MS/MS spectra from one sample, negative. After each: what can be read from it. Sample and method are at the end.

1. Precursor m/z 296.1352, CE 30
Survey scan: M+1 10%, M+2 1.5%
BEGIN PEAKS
<59.0128, 20> <C2H3O2->
<71.0128, 14> <C3H3O2->
<89.0235, 28> <C3H5O3->
<101.0235, 9> <C4H5O3->
<113.0235, 6> <C5H5O3->
<116.0344, 9> <C4H6NO3->
<116.0708, 100> <C5H10NO2->
<119.0340, 11> <C4H7O4->
END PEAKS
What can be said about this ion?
Best ion formula, uncertain: C11H22NO8-. Confidence 0.66. Retention 9.2 min.

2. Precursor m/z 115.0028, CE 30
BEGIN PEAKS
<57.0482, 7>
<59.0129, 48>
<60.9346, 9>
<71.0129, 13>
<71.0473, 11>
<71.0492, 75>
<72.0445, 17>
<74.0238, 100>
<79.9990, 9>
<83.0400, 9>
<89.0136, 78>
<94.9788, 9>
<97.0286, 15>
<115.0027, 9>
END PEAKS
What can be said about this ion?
Unassigned. The spectrum may be mixed. Retention 9.3 min.

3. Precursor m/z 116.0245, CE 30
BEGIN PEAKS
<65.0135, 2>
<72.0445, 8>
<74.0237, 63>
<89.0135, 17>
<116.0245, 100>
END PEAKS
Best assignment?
Unassigned. The spectrum may be mixed. Retention 9.0 min.

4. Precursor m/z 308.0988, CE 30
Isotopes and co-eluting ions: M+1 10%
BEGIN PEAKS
<61.9873, 5>
<128.0345, 100> <C5H6NO3->
END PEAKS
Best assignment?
Likely formula C11H19NO9 ([M-H]-, ion C11H18NO9-). Confidence 0.87. Retention 9.3 min.

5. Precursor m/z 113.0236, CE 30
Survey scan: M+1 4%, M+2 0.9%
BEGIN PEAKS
<55.0179, 8> <C3H3O- (loss of C2H2O2)>
<57.0336, 23> <C3H5O- (loss of C2O2)>
<68.9948, 65>
<83.0128, 2>
<84.0208, 10>
<85.0285, 100> <C4H5O2- (loss of CO)>
<113.0235, 22> <C5H5O3- precursor>
END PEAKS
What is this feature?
Likely formula C5H6O3 ([M-H]-, ion C5H5O3-). Confidence 0.89. Retention 9.2 min.
Chance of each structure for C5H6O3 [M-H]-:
  0.39 CC1=C(O)C(=O)CO1
  0.06 2-methyloxolane-3,4-dione, CC1OCC(=O)C1=O
  0.04 3-hydroxy-2H-pyran-5-one, O=C1C=C(O)COC1
  0.51 not listed

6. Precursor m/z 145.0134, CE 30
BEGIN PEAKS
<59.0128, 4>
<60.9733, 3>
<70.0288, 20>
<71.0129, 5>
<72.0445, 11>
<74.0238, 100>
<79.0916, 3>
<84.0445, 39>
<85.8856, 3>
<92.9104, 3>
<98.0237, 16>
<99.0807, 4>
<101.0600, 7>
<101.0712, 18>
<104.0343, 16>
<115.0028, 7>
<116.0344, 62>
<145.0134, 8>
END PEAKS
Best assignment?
Best ion formula, uncertain: C5H5O5-. Some main peaks are unassigned, so the spectrum may be mixed. The spectrum may be mixed. Retention 9.2 min.

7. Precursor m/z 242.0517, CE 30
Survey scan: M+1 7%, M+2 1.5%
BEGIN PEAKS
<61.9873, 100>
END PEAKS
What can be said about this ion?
Best ion formula, uncertain: C6H12NO9-. Confidence 0.74. Retention 9.3 min.

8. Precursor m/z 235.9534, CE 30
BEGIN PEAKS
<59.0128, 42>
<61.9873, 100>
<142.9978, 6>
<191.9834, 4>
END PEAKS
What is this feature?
Reads as inorganic or metal-containing ion. A better scan would help confirm this. Confidence 0.78. The spectrum may be mixed. Retention 9.1 min.

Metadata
Organism: Mus musculus
Mass spectrometer: Thermo Q Exactive HF-X Orbitrap
Preparation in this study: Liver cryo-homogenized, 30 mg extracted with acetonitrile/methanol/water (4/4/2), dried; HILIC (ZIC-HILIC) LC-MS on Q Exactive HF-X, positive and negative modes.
Genotype: hepatic Pptc7 knockout
Material: Liver
Treatment: fasting 18 h
Extract: acetonitrile/methanol/water 4/4/2
Method: HILIC negative mode
Dataset: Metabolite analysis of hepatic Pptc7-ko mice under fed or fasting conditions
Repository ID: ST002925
